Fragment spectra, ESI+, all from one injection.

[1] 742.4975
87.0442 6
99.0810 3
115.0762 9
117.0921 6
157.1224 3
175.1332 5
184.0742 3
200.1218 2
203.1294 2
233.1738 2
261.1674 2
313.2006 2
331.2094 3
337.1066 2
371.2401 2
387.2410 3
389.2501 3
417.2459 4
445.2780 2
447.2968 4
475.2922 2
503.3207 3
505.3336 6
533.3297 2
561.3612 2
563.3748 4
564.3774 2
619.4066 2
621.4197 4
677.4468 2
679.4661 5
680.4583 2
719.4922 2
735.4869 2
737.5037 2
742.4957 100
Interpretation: Small ions: 87.0442 C4H7O2+. Candidate ion formulas, none certain: C40H73NO9P+ 0.10. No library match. Eluted at 574 s.

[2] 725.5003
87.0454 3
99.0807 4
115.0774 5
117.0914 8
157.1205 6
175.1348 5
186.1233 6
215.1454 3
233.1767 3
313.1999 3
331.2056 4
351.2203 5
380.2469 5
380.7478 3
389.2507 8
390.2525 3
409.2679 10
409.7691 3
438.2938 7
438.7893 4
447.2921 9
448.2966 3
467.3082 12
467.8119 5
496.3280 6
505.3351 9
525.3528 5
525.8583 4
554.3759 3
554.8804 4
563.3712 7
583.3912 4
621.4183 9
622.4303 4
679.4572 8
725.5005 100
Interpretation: Losses from the precursor: C2H6O to 679.4572. Small ions: 115.0774 C6H11O2+, 87.0454 C4H7O2+. No formula scored well. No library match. Eluted at 576 s.

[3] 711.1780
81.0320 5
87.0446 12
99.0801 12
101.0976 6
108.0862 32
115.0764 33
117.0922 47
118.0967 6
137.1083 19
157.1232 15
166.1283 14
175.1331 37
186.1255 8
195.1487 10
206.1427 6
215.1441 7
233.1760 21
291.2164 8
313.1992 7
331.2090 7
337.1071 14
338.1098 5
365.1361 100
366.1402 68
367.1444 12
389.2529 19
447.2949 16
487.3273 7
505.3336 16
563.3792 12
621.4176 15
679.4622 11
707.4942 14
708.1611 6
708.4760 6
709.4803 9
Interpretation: Small ions: 137.1083 C8H13N2+, 87.0446 C4H7O2+. No formula scored well. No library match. Eluted at 576 s.

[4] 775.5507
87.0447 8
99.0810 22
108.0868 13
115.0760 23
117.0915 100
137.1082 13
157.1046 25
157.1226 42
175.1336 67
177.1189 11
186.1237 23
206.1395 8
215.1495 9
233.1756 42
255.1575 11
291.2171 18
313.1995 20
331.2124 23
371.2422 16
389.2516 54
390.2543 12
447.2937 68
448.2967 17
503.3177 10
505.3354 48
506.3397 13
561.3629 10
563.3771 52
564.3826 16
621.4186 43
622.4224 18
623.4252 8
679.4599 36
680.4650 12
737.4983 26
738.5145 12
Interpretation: Small ions: 137.1082 C8H13N2+, 87.0447 C4H7O2+. No formula scored well. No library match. Eluted at 577 s.

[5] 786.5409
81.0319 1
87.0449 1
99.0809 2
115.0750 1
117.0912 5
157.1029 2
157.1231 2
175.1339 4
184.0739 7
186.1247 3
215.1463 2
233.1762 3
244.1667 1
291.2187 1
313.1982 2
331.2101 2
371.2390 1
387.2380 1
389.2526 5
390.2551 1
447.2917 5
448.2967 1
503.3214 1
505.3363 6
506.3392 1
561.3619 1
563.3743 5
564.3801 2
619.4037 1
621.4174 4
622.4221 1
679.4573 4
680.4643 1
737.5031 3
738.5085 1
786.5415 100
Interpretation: Best ion formula, uncertain: C44H78NNaO7P+. This ion alone may not settle the call. Eluted at 578 s.

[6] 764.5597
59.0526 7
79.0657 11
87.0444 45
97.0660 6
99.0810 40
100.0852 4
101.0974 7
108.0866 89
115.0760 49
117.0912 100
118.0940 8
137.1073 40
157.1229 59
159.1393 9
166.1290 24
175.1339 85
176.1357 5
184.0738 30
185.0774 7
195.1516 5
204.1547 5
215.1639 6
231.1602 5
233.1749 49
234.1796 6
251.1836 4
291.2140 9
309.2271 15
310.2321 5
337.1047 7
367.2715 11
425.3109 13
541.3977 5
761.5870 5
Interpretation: Likely the lipid PC O-36:6 (C44H78NO7P, [M+H]+). This scan alone may not settle the call. Eluted at 579 s.
Peak assignments: 425.3109 C28H41O3+; 233.1749 C12H25O4+; 231.1602 C12H23O4+; 215.1639 C12H23O3+; 184.0738 C5H15NO4P+; 175.1339 C9H19O3+; 159.1393 C9H19O2+; 157.1229 C9H17O2+; 117.0912 C6H13O2+; 115.0760 C6H11O2+; 101.0974 C6H13O+; 99.0810 C6H11O+; 97.0660 C6H9O+; 87.0444 C4H7O2+

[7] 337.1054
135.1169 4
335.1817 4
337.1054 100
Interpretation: Best ion formula, uncertain: C18H18NaO5+. This scan alone may not settle the call. Eluted at 580 s.

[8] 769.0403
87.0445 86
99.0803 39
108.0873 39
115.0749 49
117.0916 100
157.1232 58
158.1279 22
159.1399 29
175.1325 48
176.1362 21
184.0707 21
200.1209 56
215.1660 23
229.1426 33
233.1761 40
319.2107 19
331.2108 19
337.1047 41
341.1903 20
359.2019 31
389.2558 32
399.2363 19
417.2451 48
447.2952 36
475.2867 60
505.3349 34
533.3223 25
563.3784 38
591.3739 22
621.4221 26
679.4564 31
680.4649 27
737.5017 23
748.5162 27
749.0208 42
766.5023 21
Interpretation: Small ions: 159.1399 C9H19O2+, 87.0445 C4H7O2+. No formula scored well. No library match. Eluted at 587 s.

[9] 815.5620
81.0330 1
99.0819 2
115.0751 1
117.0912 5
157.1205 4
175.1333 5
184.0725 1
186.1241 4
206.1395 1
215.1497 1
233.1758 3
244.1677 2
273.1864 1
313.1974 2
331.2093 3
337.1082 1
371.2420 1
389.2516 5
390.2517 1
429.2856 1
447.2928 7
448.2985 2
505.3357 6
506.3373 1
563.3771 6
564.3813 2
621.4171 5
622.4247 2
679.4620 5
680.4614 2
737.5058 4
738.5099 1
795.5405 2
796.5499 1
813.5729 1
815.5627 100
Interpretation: Best ion formula, uncertain: C46H81NaO8P+. This ion alone may not settle the call. Eluted at 588 s.

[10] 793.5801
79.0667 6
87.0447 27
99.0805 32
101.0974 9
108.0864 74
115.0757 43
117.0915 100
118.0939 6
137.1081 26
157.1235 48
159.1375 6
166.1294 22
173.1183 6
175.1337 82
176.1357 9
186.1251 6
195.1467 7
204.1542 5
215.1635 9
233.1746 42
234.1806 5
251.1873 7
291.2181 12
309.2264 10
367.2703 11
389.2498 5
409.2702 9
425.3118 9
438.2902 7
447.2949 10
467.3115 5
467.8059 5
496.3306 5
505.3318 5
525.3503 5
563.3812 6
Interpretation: Small ions: 137.1081 C8H13N2+, 87.0447 C4H7O2+. No formula scored well. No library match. Eluted at 592 s.

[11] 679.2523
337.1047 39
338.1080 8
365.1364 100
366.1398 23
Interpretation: Candidate ion formulas, none certain: C40H39O10+ 0.16. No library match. Eluted at 595 s.

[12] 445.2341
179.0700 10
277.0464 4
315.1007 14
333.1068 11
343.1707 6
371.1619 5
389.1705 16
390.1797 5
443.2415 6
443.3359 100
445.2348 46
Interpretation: Best ion formula, uncertain: C20H39NaO7P+. Eluted at 611 s.

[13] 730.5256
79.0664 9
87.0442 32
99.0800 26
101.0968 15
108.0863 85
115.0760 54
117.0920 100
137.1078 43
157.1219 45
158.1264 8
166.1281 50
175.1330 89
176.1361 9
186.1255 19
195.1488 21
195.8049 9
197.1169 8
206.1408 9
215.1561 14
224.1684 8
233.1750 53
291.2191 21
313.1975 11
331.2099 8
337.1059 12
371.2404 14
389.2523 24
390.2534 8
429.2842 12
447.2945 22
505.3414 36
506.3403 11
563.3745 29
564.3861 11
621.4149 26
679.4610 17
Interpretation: Small ions: 87.0442 C4H7O2+. No formula scored well. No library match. Eluted at 623 s.

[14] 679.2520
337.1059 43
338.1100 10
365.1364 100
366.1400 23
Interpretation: Candidate ion formulas, none certain: C40H39O10+ 0.15. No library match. Eluted at 626 s.

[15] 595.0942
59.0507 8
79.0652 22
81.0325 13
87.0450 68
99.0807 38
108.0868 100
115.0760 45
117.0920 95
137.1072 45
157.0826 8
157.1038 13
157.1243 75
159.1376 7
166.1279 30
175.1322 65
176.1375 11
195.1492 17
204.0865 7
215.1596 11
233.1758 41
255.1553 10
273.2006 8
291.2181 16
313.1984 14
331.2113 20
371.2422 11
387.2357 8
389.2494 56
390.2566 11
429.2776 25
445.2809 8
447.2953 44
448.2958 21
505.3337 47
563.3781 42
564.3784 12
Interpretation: Small ions: 157.1243 C9H17O2+, 87.0450 C4H7O2+, 59.0507 C3H7O+. No formula scored well. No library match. Eluted at 634 s.

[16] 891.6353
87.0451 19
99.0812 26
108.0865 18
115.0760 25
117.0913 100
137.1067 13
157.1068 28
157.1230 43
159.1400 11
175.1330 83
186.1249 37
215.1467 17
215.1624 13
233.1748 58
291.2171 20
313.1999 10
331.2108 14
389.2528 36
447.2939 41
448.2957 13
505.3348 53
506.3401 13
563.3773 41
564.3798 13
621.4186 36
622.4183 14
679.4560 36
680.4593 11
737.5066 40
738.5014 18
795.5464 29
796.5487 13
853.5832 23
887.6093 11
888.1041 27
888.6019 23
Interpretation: Small ions: 159.1400 C9H19O2+, 87.0451 C4H7O2+. No formula scored well. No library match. Eluted at 634 s.

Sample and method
Organism: Homo sapiens
Mass spectrometer: maXis
Preparation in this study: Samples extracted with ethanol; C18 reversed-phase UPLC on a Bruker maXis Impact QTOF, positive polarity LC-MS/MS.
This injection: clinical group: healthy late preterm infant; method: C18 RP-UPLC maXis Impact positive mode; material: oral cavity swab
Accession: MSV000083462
